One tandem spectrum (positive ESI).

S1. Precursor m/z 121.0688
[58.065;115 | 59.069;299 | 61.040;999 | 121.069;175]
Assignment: Best ion formula, uncertain: C4H10NO3+. What was isolated is the M+1 isotope of that ion. Retention time: 9.9 min.

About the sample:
Sample origin: Homo sapiens
Mass spectrometer: Q Exactive
Study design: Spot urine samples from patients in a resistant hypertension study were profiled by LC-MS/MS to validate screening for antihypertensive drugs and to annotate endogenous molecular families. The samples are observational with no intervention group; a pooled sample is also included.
Clinical group: resistant hypertension patients
Material: urine
Extract: chloroform/methanol/water (1:3:1)
Method: pHILIC, Q Exactive, positive mode MS/MS
Smoking: NonSmoker
Title: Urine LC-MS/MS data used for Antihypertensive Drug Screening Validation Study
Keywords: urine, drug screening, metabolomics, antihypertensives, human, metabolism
